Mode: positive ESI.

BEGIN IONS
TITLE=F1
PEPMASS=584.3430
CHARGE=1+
408.3106 5 C24H42NO4+
372.2896 36 C24H38NO2+
354.2798 100 C24H36NO+
337.2518 51
331.2241 7
319.2417 27 C24H31+
227.1428 7 C16H19O+
213.1634 15 C16H21+
209.1324 16 C16H17+
199.1075 5
198.1277 6 C14H16N+
171.1129 7
159.1165 6 C12H15+
157.1014 7 C12H13+
141.0178 6 C6H5O4+
130.0654 5 C9H8N+
100.0756 16 C5H10NO+
70.0653 27 C4H8N+
END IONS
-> Likely formula C30H49NO10 ([M+H]+, ion C30H50NO10+). Likely class: Steroids and steroid derivatives. Eluted at 253 s.
Ranked candidates for C30H49NO10 [M+H]+: CC(CCC(N)=O)C1CCC2C3C(O)CC4CC(OC5OC(C(=O)O)C(O)C(O)C5O)CCC4(C)C3CC(O)C12C (in silico), p=0.20; other, p=0.80

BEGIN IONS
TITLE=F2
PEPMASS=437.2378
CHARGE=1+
261.1821 100
261.1463 32
245.1744 39 C13H25O4+
225.1848 51 C14H25O2+
217.0315 18
207.1743 71 C14H23O+
197.1898 40 C13H25O+
189.1636 58 C14H21+
179.1793 17 C13H23+
163.1479 22 C12H19+
123.1166 26 C9H15+
114.0662 20
109.1011 31 C8H13+
107.0853 20 C8H11+
97.1010 24 C7H13+
95.0855 43 C7H11+
83.0856 16 C6H11+
81.0700 32 C6H9+
END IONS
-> Likely formula C20H36O10 ([M+H]+, ion C20H37O10+). Likely class: Fatty Acyls. Eluted at 254 s.

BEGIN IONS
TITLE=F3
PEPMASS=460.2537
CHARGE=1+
284.2217 58 C16H30NO3+
267.1226 21 C14H19O5+
266.2113 38 C16H28NO2+
249.1849 61 C16H25O2+
249.1124 38 C14H17O4+
231.1736 21 C16H23O+
207.1013 100 C12H15O3+
205.1586 22 C14H21O+
189.1638 29 C14H21+
162.1127 49 C7H16NO3+
133.1010 21 C10H13+
119.0854 28 C9H11+
109.1011 21 C8H13+
105.0698 21 C8H9+
95.0854 40 C7H11+
93.0698 20 C7H9+
81.0701 32 C6H9+
62.0605 39
END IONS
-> Ion formula probably C22H38NO9+. Eluted at 266 s.

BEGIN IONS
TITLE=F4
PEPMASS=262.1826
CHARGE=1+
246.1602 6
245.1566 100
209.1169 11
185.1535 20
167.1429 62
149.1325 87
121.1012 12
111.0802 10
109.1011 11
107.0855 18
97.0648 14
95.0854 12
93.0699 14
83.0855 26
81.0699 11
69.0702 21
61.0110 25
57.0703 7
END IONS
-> Mass differences fit NH3 to 245.1566. Candidate ion formulas, none certain: C13H28NO2S+, score 0.88. Under C13H28NO2S+: main product ions: 245.1566 C13H25O2S+, 185.1535 C11H21O2+, 167.1429 C11H19O+, 149.1325 C11H17+, 121.1012 C9H13+, 111.0802 C7H11O+, 109.1011 C8H13+, 107.0855 C8H11+, 97.0648 C6H9O+, 95.0854 C7H11+, 93.0699 C7H9+, 83.0855 C6H11+, 81.0699 C6H9+, 69.0702 C5H9+, 61.0110 C2H5S+, 57.0703 C4H9+. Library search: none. Eluted at 267 s.

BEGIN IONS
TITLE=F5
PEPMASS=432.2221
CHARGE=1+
414.2999 32
339.2678 16
221.1535 18 C14H21O2+
179.1427 20 C12H19O+
175.1479 15 C13H19+
161.1323 100 C12H17+
159.1167 14 C12H15+
147.1166 14 C11H15+
135.1166 22 C10H15+
133.1010 23 C10H13+
121.1010 16 C9H13+
119.0854 31 C9H11+
107.0854 17 C8H11+
105.0697 18 C8H9+
95.0854 34 C7H11+
93.0698 16 C7H9+
81.0699 24 C6H9+
76.0394 19
END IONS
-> Likely formula C20H30O9 ([M+NH4]+, ion C20H34NO9+). Eluted at 271 s.

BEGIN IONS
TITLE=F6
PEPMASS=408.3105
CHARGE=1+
367.1385 29
354.2797 15 C24H36NO+ loss of 3 H2O
337.2515 9 C24H33O+ loss of H9NO3
251.1268 9 C14H19O4+
215.1640 9 C12H23O3+
209.1170 100 C12H17O3+
197.1534 6 C12H21O2+
179.1423 10 C12H19O+
161.1324 13 C12H17+
155.1429 72 C10H19O+
141.0181 7 C6H5O4+
137.1323 50 C10H17+
119.0853 5 C9H11+
114.0659 6
95.0854 26 C7H11+
85.0284 12 C4H5O2+
81.0700 32 C6H9+
67.0546 6 C5H7+
END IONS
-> Likely formula C24H41NO4 ([M+H]+, ion C24H42NO4+). Eluted at 273 s.
Ranked candidates: 3a,7k-chenodeoxy-cholic-acid, CC(CCC(=O)O)C1CCC2C3C(=O)CC4CC(O)CCC4(C)C3CCC12C as [M+NH4]+, p=0.14; CC(CCC(N)=O)C1CCC2C3C(O)CC4CC(O)CCC4(C)C3CC(O)C12C as [M+H]+, p=0.09; 12-Ketolithocholic acid, CC(CCC(=O)O)C1CCC2C3CCC4CC(O)CCC4(C)C3CC(=O)C12C as [M+NH4]+, p=0.04; other, p=0.73

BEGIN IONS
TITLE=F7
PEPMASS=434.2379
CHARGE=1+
223.1691 16 C14H23O2+
205.1585 11 C14H21O+
187.1481 14 C14H19+
181.1586 38 C12H21O+
163.1481 100 C12H19+
161.1328 8 C12H17+
141.0181 15 C6H5O4+
137.1326 8 C10H17+
129.0544 13 C6H9O3+
121.1012 21 C9H13+
109.1011 10 C8H13+
107.0855 15 C8H11+
97.1010 8 C7H13+
95.0854 20 C7H11+
93.0698 13 C7H9+
81.0699 24 C6H9+
79.0543 10 C6H7+
67.0546 10 C5H7+
END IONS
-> Ion formula probably C20H36NO9+. Eluted at 284 s.

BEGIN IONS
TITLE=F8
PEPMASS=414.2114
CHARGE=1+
238.1798 17 C14H24NO2+
221.1537 18 C14H21O2+
203.1427 56 C14H19O+
185.1325 31 C14H17+
175.1479 100 C13H19+
161.1325 56 C12H17+
159.0292 14 C6H7O5+
141.0180 48 C6H5O4+
133.1010 13 C10H13+
133.0646 18 C9H9O+
131.0853 25 C10H11+
119.0854 16 C9H11+
113.0233 13 C5H5O3+
105.0698 66 C8H9+
95.0854 12 C7H11+
91.0541 14 C7H7+
85.0284 71 C4H5O2+
81.0699 12 C6H9+
END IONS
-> Ion formula probably C20H32NO8+. Eluted at 292 s.

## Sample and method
Organism: Homo sapiens
Instrument: Q Exactive
Clinical group: no diabetes, overweight
Method: C18 RP-UHPLC, positive mode, Q Exactive
Material: urine
Project: IIN - Seed Urine Data
Accession: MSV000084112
